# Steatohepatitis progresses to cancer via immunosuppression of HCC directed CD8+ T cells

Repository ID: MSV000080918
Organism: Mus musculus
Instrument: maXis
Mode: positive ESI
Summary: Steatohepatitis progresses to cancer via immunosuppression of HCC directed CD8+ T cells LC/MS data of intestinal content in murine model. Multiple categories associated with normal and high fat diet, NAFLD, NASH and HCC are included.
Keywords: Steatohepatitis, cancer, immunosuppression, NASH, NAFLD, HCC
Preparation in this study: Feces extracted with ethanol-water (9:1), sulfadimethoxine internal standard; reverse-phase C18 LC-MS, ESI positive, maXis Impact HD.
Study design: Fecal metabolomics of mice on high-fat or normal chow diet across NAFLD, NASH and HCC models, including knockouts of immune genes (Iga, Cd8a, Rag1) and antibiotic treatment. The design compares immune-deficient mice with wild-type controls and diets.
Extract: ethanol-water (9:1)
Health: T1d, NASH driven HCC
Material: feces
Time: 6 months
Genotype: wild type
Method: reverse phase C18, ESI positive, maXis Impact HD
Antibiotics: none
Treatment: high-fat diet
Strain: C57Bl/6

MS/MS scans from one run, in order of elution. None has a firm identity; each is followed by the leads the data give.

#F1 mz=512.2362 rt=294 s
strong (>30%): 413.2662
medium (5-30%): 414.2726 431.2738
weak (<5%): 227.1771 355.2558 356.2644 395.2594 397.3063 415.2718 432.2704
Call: Ion formula probably C24H40NaO8S+. What was isolated is the M+1 isotope of that ion.

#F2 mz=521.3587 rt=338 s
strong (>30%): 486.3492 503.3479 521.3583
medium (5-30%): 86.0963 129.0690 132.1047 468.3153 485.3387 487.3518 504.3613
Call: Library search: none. Formula: undetermined. Losses from the precursor: 2 H2O to 485.3387. Fragments with one fitting formula: 86.0963 C5H12N+. Possible markers: 86.0963 (leucine or isoleucine immonium).

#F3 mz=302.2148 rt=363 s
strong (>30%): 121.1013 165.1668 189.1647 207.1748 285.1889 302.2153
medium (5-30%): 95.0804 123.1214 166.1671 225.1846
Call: Ion formula probably C16H32NO2S+. A better scan would help confirm this.

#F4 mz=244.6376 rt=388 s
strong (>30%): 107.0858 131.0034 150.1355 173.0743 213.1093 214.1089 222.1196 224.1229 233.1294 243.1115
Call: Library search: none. Formula: undetermined.

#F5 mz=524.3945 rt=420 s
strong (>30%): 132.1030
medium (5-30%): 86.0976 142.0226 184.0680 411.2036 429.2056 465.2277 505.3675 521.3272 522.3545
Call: Ion formula probably C30H54NO6+. Estimated probability 0.71.
Assigned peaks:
  86.0976 C5H12N+
  132.1030 C6H14NO2+

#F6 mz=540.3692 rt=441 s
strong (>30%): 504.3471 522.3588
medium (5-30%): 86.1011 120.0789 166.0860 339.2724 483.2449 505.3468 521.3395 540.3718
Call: The ion is C33H50NO5+.

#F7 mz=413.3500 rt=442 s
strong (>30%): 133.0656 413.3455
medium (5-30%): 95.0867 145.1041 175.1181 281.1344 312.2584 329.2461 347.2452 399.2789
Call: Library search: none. Formula: undetermined. Fragments with one fitting formula: 95.0867 C7H11+.

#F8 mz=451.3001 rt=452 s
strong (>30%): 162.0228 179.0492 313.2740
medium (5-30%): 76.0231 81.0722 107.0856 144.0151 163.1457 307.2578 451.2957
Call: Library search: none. Formula: undetermined. Fragments with one fitting formula: 107.0856 C8H11+.

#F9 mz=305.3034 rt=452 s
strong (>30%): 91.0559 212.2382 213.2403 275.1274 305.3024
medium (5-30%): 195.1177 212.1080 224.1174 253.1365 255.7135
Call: Ion formula probably C21H38N+. What was isolated is the M+1 isotope of that ion.

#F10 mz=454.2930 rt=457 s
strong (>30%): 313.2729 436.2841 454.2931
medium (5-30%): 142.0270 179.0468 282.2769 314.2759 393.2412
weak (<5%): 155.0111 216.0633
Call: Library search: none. Candidate ion formulas, none certain: C23H40N3O6+ 0.11. Losses from the precursor: H2O to 436.2841.

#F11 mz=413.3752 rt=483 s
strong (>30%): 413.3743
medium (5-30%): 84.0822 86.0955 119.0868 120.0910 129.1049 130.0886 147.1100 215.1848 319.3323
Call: C24H49N2O3+; most likely C24H48N2O3 as [M+H]+. No structure assigned.

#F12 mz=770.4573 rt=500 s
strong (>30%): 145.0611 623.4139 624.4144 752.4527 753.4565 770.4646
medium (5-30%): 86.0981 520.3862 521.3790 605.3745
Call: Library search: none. Formula: undetermined. Losses from the precursor: H2O to 752.4527. Fragments with one fitting formula: 145.0611 C5H9N2O3+.

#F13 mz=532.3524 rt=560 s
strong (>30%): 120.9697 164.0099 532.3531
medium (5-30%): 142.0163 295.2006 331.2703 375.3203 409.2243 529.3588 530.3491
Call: [M+Na]+ of C29H52NO4P; a weak lead is CC(C)CCCC(C)C1CCC2C3CC=C4CC(OP(=O)(O)OCCN)CCC4(C)C3CCC12C or something close to it. This ion alone may not settle the call. Estimated probability 0.53.
Assigned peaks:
  120.9697 C2H2O4P+
  164.0099 C2H8NNaO4P+
  532.3531 precursor

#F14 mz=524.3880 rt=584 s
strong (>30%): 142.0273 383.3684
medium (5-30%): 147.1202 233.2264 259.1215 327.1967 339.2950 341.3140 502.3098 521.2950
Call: Ion formula probably C30H55NO4P+. A better scan would help confirm this. Estimated probability 0.67.
Assigned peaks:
  142.0273 C2H9NO4P+
  327.1967 C17H30NO3P+•
  383.3684 C28H47+

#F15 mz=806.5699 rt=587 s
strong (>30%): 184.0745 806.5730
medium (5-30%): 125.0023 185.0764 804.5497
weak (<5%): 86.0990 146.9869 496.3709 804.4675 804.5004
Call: C46H81NO8P+; most likely C46H80NO8P as [M+H]+. No structure assigned. Likely class: Glycerophospholipids. A better scan would help confirm this. Estimated probability 0.88.
Assigned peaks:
  184.0745 C5H15NO4P+
  806.5730 precursor

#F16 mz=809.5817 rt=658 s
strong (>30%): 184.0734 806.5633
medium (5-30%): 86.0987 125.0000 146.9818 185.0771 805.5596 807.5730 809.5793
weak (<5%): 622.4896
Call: Ion formula probably C43H83N2NaO8P+. This ion alone may not settle the call. Estimated probability 0.56.
Assigned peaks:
  184.0734 C9H12O4+•
  622.4896 C40H64NO4+

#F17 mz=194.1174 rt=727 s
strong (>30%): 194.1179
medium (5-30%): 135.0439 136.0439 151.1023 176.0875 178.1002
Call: Ion formula probably C11H16NO2+.

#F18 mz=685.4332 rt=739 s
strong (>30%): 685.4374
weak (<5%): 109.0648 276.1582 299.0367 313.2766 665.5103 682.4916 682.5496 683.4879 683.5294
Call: Ion formula probably C42H63NaO4P+. This ion alone may not settle the call.

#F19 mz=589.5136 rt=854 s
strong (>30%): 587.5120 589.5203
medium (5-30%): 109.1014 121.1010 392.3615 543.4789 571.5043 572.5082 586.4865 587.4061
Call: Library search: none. Formula: undetermined. Losses from the precursor: H2O to 571.5043. Fragments with one fitting formula: 109.1014 C8H13+.

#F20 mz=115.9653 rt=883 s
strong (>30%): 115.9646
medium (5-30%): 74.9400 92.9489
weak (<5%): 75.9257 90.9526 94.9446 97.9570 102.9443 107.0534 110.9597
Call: Likely inorganic or metal-containing ion. Estimated probability 0.80.

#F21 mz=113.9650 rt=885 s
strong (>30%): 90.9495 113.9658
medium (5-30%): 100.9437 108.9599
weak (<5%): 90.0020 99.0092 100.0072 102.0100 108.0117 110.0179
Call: Likely inorganic or metal-containing ion. Estimated probability 0.80.
